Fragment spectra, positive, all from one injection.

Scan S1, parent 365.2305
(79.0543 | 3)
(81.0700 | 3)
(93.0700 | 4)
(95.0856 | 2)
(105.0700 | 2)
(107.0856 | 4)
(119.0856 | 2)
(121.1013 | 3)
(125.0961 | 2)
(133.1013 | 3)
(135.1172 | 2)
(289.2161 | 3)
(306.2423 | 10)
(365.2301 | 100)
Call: Ion formula probably C21H33O5+. This scan alone may not settle the call. It comes off at 4.1 min.
Assigned peaks: m/z 79.0543 C6H7+; m/z 81.0700 C6H9+; m/z 93.0700 C7H9+; m/z 95.0856 C7H11+; m/z 105.0700 C8H9+; m/z 107.0856 C8H11+; m/z 119.0856 C9H11+; m/z 125.0961 C8H13O+; m/z 133.1013 C10H13+; m/z 135.1172 C10H15+; m/z 289.2161 C19H29O2+ (loss of C2H4O3); m/z 365.2301 C21H33O5+ precursor

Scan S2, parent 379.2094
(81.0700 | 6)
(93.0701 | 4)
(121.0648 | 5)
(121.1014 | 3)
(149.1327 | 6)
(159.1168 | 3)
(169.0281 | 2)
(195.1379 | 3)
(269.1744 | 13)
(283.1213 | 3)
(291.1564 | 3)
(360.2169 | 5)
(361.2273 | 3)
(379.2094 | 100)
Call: Ion formula probably C19H32NaO6+. This ion alone may not settle the call. It comes off at 4.1 min.
Assigned peaks: m/z 81.0700 C6H9+; m/z 93.0701 C7H9+; m/z 121.0648 C8H9O+; m/z 149.1327 C11H17+; m/z 159.1168 C12H15+; m/z 195.1379 C12H19O2+; m/z 269.1744 C15H25O4+; m/z 291.1564 C15H24NaO4+ (loss of C4H8O2); m/z 379.2094 C19H32NaO6+ precursor

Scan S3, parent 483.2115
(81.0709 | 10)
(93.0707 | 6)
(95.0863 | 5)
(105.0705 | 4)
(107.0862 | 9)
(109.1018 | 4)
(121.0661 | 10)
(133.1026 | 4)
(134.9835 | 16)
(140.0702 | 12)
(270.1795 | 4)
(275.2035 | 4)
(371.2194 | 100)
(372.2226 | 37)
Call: Fragments with one fitting formula: 107.0862 C8H11+, 93.0707 C7H9+. It comes off at 4.1 min.

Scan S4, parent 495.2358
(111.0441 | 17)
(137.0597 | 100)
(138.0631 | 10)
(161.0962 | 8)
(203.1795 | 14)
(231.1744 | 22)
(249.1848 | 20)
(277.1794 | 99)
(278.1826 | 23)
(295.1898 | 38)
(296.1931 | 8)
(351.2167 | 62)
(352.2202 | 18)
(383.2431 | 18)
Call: Fragments with one fitting formula: 111.0441 C6H7O2+. It comes off at 4.1 min.

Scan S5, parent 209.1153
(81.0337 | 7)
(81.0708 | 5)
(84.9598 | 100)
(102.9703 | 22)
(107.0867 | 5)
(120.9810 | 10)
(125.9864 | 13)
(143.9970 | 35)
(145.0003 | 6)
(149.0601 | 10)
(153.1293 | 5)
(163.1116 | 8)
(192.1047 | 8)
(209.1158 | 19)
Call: Ion formula probably C10H18NaO3+. The call may need more than this one scan. Some main peaks are unassigned, so the spectrum may be mixed. It comes off at 4.1 min.

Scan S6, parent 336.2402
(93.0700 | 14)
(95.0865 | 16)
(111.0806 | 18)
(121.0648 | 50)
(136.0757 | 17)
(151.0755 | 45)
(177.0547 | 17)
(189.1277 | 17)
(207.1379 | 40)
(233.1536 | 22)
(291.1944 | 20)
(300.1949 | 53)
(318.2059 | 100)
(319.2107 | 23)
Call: Fragments with one fitting formula: 136.0757 C8H10NO+, 121.0648 C8H9O+, 111.0806 C7H11O+, 93.0700 C7H9+. It comes off at 4.1 min.

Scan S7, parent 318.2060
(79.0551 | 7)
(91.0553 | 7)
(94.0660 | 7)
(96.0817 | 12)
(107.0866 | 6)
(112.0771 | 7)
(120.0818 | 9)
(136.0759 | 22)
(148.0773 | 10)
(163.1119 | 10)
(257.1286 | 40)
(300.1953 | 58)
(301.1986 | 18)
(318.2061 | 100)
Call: Ion formula probably C19H28NO3+. This scan alone may not settle the call. It comes off at 4.1 min.
Assigned peaks: m/z 79.0551 C6H7+; m/z 94.0660 C6H8N+; m/z 96.0817 C6H10N+; m/z 136.0759 C8H10NO+; m/z 163.1119 C11H15O+; m/z 300.1953 C19H26NO2+ (loss of H2O); m/z 318.2061 C19H28NO3+ precursor

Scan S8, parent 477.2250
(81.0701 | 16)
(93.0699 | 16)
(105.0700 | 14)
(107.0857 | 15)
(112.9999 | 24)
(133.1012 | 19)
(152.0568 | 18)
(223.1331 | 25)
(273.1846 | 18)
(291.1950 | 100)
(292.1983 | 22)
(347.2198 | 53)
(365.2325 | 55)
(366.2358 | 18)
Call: Ion formula probably C24H33N2O8+. The call may need more than this one scan. It comes off at 4.1 min.
Assigned peaks: m/z 81.0701 C6H9+; m/z 93.0699 C7H9+; m/z 105.0700 C8H9+; m/z 107.0857 C8H11+; m/z 133.1012 C10H13+; m/z 223.1331 C13H19O3+; m/z 273.1846 C18H25O2+; m/z 291.1950 C18H27O3+; m/z 365.2325 C21H33O5+

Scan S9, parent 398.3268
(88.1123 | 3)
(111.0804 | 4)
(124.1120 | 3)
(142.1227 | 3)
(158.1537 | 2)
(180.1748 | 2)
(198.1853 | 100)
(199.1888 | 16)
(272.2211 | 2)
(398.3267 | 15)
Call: Ion formula probably C23H44NO4+. It comes off at 4.2 min.
Assigned peaks: m/z 111.0804 C7H11O+; m/z 198.1853 C12H24NO+; m/z 398.3267 C23H44NO4+ precursor

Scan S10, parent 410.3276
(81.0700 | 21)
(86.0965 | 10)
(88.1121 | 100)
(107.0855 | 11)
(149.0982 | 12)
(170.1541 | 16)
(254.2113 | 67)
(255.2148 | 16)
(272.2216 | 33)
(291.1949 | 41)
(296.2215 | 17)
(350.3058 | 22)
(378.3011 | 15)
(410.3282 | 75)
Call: Ion formula probably C24H44NO4+. This scan alone may not settle the call. It comes off at 4.2 min.
Assigned peaks: m/z 81.0700 C6H9+; m/z 86.0965 C5H12N+; m/z 88.1121 C5H14N+; m/z 107.0855 C8H11+; m/z 170.1541 C10H20NO+; m/z 254.2113 C15H28NO2+; m/z 272.2216 C15H30NO3+; m/z 296.2215 C17H30NO3+; m/z 350.3058 C22H40NO2+ (loss of C2H4O2); m/z 378.3011 C23H40NO3+ (loss of CH4O); m/z 410.3282 C24H44NO4+ precursor

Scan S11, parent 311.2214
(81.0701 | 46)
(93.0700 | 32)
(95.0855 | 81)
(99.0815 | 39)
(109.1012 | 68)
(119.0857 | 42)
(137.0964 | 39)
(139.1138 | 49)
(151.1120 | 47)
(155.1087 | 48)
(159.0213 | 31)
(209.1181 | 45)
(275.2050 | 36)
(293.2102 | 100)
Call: Ion formula C18H31O4+; adduct and structure open. It comes off at 4.2 min.

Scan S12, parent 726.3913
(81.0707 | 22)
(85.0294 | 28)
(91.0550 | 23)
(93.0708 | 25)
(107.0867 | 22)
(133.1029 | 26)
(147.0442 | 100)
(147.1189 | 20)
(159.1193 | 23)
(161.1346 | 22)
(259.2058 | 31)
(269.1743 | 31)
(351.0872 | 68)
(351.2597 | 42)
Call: Fragments with one fitting formula: 91.0550 C7H7+, 81.0707 C6H9+. It comes off at 4.2 min.

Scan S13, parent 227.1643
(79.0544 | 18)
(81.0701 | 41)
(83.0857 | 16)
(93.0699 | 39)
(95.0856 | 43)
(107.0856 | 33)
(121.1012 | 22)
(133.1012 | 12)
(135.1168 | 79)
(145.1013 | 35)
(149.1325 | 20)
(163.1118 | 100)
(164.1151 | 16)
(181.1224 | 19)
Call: Ion C13H23O3+, likely [M+H]+ of C13H22O3; structure open. It comes off at 4.2 min.
Assigned peaks: m/z 79.0544 C6H7+; m/z 81.0701 C6H9+; m/z 83.0857 C6H11+; m/z 93.0699 C7H9+; m/z 95.0856 C7H11+; m/z 107.0856 C8H11+; m/z 133.1012 C10H13+ (loss of C3H10O3); m/z 135.1168 C10H15+ (loss of C3H8O3); m/z 145.1013 C11H13+ (loss of C2H10O3); m/z 149.1325 C11H17+ (loss of C2H6O3); m/z 163.1118 C11H15O+ (loss of C2H8O2); m/z 181.1224 C11H17O2+ (loss of C2H6O)

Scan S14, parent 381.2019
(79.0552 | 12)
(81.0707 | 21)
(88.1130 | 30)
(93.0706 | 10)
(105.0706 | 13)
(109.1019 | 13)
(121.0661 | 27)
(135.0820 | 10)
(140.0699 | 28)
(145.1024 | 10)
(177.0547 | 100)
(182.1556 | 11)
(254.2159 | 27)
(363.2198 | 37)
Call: Ion formula probably C19H29N2O6+. It comes off at 4.2 min.
Assigned peaks: m/z 79.0552 C6H7+; m/z 81.0707 C6H9+; m/z 88.1130 C5H14N+; m/z 93.0706 C7H9+; m/z 105.0706 C8H9+; m/z 109.1019 C8H13+; m/z 140.0699 C7H10NO2+; m/z 177.0547 C10H9O3+

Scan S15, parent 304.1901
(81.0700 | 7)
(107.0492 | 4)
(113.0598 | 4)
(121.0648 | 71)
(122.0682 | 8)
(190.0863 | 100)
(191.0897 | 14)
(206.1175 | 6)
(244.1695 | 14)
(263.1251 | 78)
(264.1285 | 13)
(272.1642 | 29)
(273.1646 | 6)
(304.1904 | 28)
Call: Ion formula probably C18H26NO3+. It comes off at 4.2 min.
Assigned peaks: m/z 81.0700 C6H9+; m/z 107.0492 C7H7O+; m/z 113.0598 C6H9O2+; m/z 121.0648 C8H9O+; m/z 190.0863 C11H12NO2+; m/z 206.1175 C12H16NO2+ (loss of C6H10O); m/z 244.1695 C16H22NO+ (loss of C2H4O2); m/z 272.1642 C17H22NO2+ (loss of CH4O); m/z 304.1904 C18H26NO3+ precursor

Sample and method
Organism: Zea mays with Bacillus subtilis
Mass spectrometer: Q-Exactive
Preparation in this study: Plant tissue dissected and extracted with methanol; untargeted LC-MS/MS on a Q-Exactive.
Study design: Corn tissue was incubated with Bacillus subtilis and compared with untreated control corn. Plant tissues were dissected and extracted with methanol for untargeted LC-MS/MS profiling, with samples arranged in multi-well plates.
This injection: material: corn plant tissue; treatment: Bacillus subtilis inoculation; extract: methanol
Project: Corn-Bacillus Interaction V
Accession: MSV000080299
